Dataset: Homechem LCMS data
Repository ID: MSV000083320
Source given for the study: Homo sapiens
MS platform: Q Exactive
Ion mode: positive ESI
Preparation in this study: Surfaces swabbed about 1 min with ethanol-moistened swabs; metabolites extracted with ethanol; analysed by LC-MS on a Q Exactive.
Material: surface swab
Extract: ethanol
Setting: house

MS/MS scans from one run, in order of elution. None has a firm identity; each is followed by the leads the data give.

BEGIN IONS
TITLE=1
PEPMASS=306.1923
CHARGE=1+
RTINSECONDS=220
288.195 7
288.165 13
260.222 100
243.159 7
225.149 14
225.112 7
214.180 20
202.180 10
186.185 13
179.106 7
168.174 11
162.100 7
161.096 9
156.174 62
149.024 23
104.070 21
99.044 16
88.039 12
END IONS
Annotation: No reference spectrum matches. Formula: undetermined. By mass alone: 168.174 C11H22N+, 156.174 C10H22N+, 104.070 C4H10NO2+, 88.039 C3H6NO2+.

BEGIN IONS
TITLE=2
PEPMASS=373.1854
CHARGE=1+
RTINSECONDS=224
373.186 68 C18H29O8+ (precursor)
245.138 10 C12H21O5+ (C6H8O3 lost)
227.127 32 C12H19O4+ (C6H10O4 lost)
189.112 50 C9H17O4+ (C9H12O4 lost)
171.101 10 C9H15O3+
147.065 12 C6H11O4+
135.080 16
129.054 44 C6H9O3+
125.096 100
111.044 86 C6H7O2+
107.085 28 C8H11+
101.060 89 C5H9O2+
97.101 100 C7H13+
93.070 9 C7H9+
83.086 24 C6H11+
83.049 40 C5H7O+
81.070 13 C6H9+
79.054 9 C6H7+
END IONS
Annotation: Ion formula probably C18H29O8+. Another ion of the same compound would help confirm this. Confidence 0.81.

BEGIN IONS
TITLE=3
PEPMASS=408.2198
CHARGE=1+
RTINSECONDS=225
390.195 35
373.183 70
321.108 18
262.117 16
251.124 21
245.138 37 C12H21O5+ (C6H13NO4 lost)
227.128 100 C12H19O4+ (C6H15NO5 lost)
203.091 15 C9H15O5+
189.112 23 C9H17O4+
185.080 22 C9H13O4+
135.080 22
125.096 48
111.044 24 C6H7O2+
109.101 17 C8H13+
99.044 18 C5H7O2+
97.101 17 C7H13+
95.085 16 C7H11+
83.049 18 C5H7O+
END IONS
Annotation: Ion formula probably C18H34NO9+.

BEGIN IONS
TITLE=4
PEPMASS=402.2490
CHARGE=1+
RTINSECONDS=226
349.201 100 C20H29O5+ (2 H2O + NH3 lost)
331.189 55 C20H27O4+ (H9NO3 lost)
331.113 16
316.089 27
267.159 25 C15H23O4+ (C5H13NO3 lost)
221.117 13 C13H17O3+ (C7H19NO4 lost)
220.032 13
219.028 15
189.127 12 C13H17O+
183.101 23 C10H15O3+
167.070 16 C9H11O3+
165.091 43 C10H13O2+
149.023 16 C8H5O3+
147.080 12 C10H11O+
137.096 12 C9H13O+
123.080 33
99.044 21 C5H7O2+
95.085 14 C7H11+
END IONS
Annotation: C20H36NO7+; most likely C20H32O7 as [M+NH4]+. No structure assigned. Confidence 0.76.

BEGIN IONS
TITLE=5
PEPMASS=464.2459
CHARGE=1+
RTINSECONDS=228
429.211 48 C21H33O9+ (H2O + NH3 lost)
411.200 25 C21H31O8+ (2 H2O + NH3 lost)
259.118 14 C12H19O6+
245.138 69 C12H21O5+
241.106 21 C12H17O5+
227.128 84 C12H19O4+
189.112 38 C9H17O4+
185.080 6 C9H13O4+
171.101 11 C9H15O3+
167.070 61 C9H11O3+
139.075 100 C8H11O2+
125.096 39
121.065 9 C8H9O+
111.080 15 C7H11O+
107.086 7 C8H11+
97.101 21 C7H13+
93.070 13 C7H9+
83.086 7 C6H11+
END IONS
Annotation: Ion formula probably C21H38NO10+.

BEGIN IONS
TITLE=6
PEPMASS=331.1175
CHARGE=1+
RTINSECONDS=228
331.117 100 C18H19O6+ (precursor)
271.096 5 C16H15O4+ (C2H4O2 lost)
256.073 3
253.085 3
228.077 4
211.075 6 C14H11O2+ (C4H8O4 lost)
183.080 6 C13H11O+ (C5H8O5 lost)
165.069 5 C13H9+ (C5H10O6 lost)
149.059 5 C9H9O2+ (C9H10O4 lost)
137.059 11 C8H9O2+ (C10H10O4 lost)
133.064 5 C9H9O+ (C9H10O5 lost)
125.096 6
121.064 4
121.028 90 C7H5O2+
119.085 4
107.085 3
105.070 4 C8H9+
99.044 4
END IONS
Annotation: Ion formula C18H19O6+; adduct and structure open. A better scan would help confirm this. Confidence 0.91.

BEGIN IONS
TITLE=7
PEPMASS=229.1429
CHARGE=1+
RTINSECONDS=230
229.143 18 C12H21O4+ (precursor)
187.112 9
183.117 7
175.112 8 C12H15O+ (3 H2O lost)
173.117 7 C9H17O3+ (C3H4O lost)
159.117 6
157.101 12 C12H13+ (H8O4 lost)
147.117 22 C11H15+ (CH6O4 lost)
145.101 6 C11H13+ (CH8O4 lost)
137.060 100
133.101 7 C10H13+ (C2H8O4 lost)
119.085 12 C9H11+ (C3H10O4 lost)
109.101 34 C8H13+ (C4H8O4 lost)
109.065 63 C7H9O+ (C5H12O3 lost)
93.070 10 C7H9+ (C5H12O4 lost)
91.054 9 C7H7+ (C5H14O4 lost)
81.070 31 C6H9+ (C6H12O4 lost)
79.054 7 C6H7+ (C6H14O4 lost)
END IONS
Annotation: C12H21O4+; most likely C12H20O4 as [M+H]+. No structure assigned. Confidence 0.92.
Structure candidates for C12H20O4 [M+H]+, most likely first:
0.23 diethyl oct-4-enedioate, CCOC(=O)CCC=CCCC(=O)OCC
0.77 not listed

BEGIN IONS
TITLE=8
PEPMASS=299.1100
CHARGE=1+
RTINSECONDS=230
299.110 100 C12H20NaO7+ (precursor)
271.078 4 C10H16NaO7+ (C2H4 lost)
225.073 2 C9H14NaO5+ (C3H6O2 lost)
211.057 8 C8H12NaO5+ (C4H8O2 lost)
189.112 5 C9H17O4+ (C3H3NaO3 lost)
133.101 3 C10H13+ (C2H7NaO7 lost)
125.096 13
123.081 2
111.080 23 C7H11O+ (C5H9NaO6 lost)
107.085 5 C8H11+ (C4H9NaO7 lost)
97.101 11 C7H13+
97.065 6 C6H9O+
95.085 3 C7H11+
95.049 2 C6H7O+
93.070 7 C7H9+
91.054 2 C7H7+
83.086 6 C6H11+
81.070 5 C6H9+
END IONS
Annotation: [M+Na]+ of C12H20O7; best candidate, uncertain: Triethyl citrate, CCOC(=O)CC(O)(CC(=O)OCC)C(=O)OCC. Confidence 0.51.
Structure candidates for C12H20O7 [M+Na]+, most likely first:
0.51 Triethyl citrate, CCOC(=O)CC(O)(CC(=O)OCC)C(=O)OCC
0.04 CCOC(=O)C(O)C1CCC(C(O)C(=O)OCC)O1
0.45 not listed
